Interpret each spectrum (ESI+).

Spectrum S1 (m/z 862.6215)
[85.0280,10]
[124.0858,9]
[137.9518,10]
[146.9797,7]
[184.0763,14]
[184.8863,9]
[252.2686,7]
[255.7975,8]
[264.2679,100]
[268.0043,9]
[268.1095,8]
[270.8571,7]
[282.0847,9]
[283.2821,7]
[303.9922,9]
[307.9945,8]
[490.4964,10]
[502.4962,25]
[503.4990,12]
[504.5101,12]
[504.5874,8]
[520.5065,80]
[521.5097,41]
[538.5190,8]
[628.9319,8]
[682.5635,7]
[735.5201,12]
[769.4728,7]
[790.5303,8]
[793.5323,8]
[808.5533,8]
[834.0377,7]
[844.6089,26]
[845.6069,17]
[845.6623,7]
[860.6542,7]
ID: Tentatively the lipid Hex2Cer 34:1;O2 (C46H87NO13, [M+H]+). Elutes at 624 s.

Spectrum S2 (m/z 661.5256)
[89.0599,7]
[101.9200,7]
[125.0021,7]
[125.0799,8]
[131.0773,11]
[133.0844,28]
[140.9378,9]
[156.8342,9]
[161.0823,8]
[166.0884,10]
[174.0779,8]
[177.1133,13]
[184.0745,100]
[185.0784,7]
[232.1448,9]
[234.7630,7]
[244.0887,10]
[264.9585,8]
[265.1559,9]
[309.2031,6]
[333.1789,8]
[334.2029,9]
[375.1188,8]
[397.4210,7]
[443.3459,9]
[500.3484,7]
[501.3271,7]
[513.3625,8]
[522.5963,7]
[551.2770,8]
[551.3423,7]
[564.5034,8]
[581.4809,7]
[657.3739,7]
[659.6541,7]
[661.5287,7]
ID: Ion formula probably C36H74N2O6P+. Elutes at 567 s.

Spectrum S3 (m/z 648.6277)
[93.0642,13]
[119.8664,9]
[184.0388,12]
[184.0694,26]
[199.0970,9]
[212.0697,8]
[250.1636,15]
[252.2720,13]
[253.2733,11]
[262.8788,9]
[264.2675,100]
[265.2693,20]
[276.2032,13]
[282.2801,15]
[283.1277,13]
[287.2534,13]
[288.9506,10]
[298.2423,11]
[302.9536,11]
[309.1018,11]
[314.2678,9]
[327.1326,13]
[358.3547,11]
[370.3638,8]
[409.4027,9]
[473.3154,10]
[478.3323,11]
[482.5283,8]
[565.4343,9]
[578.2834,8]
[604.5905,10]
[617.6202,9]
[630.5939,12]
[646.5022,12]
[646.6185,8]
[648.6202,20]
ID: Ion formula probably C42H82NO3+. Much of the strong signal is not assigned to this ion. Elutes at 572 s.

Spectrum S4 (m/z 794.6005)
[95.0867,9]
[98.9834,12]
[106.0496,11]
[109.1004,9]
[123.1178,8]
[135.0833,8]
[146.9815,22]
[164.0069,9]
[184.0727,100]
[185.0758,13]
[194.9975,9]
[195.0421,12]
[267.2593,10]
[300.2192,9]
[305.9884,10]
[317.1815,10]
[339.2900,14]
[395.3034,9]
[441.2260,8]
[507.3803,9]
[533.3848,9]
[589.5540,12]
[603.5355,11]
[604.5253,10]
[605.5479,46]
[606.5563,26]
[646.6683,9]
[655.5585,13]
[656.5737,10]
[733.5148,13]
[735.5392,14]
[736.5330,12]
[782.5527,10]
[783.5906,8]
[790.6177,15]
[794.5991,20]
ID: Tentatively the lipid PC O-38:4;O (C46H86NO8P, [M+H-H2O]+). Elutes at 583 s.
Peak formulas, by exact mass: 794.5991: precursor; 656.5737: C39H79NO4P+; 603.5355: C39H71O4+; 589.5540: C39H73O3+; 507.3803: C27H56O6P+; 339.2900: C21H39O3+; 195.0421: C6H12O5P+; 123.1178: C9H15+; 109.1004: C8H13+; 106.0496: C3H8NO3+; 98.9834: H4O4P+

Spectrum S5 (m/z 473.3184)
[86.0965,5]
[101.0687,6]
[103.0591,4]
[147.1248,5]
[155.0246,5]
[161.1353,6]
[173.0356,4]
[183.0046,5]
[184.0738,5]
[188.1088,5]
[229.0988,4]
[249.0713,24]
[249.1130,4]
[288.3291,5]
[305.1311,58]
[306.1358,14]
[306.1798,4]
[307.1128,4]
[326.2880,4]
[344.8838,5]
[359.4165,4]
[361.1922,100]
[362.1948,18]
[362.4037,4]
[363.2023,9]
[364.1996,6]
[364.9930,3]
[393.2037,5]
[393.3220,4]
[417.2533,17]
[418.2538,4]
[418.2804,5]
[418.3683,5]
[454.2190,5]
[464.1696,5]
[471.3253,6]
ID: Likely formula C29H45O3P ([M+H]+, ion C29H46O3P+). Elutes at 587 s.

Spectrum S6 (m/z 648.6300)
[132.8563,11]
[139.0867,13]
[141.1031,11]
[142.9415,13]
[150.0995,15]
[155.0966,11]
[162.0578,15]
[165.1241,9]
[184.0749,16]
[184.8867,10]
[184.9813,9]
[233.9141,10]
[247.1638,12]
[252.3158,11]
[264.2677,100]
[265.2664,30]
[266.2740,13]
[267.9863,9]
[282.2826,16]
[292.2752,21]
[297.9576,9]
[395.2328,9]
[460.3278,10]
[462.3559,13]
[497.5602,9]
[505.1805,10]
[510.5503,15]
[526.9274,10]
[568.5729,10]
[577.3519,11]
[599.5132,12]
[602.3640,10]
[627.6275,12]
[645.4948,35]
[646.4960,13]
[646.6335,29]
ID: Probably Cer 42:1;O3, C42H83NO4, as [M+H-H2O]+. Much of the strong signal is not assigned to this ion. Elutes at 600 s.

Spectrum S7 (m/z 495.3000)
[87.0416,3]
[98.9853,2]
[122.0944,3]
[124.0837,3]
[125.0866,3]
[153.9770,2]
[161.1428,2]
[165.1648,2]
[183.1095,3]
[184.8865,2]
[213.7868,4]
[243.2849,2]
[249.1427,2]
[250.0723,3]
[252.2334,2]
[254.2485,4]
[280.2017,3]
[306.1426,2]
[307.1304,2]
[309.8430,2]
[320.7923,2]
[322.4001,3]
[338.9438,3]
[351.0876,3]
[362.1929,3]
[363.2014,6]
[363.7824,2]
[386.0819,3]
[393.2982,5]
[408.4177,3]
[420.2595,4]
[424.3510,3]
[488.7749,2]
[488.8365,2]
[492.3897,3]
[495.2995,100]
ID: Ion formula C29H45NaO3P+; adduct and structure open. Another ion of the same compound would help confirm this. Elutes at 587 s.

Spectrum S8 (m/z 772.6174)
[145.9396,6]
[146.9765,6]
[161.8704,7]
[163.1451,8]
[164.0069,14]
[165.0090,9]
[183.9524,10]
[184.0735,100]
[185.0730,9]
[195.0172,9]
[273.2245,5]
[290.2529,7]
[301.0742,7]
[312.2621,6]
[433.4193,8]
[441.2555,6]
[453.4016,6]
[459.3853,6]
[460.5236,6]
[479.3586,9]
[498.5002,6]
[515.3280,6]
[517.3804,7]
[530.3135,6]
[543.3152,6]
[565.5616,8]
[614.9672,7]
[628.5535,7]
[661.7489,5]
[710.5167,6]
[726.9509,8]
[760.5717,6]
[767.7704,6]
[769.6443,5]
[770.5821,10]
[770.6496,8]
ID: Likely formula C44H86NO7P ([M+H]+, ion C44H87NO7P+). Elutes at 630 s.

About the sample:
Species: Homo sapiens
Acquired on: maXis
Sample metadata: material: cystic fibrosis sputum
Project: Microbial Demo Data ASM 2017
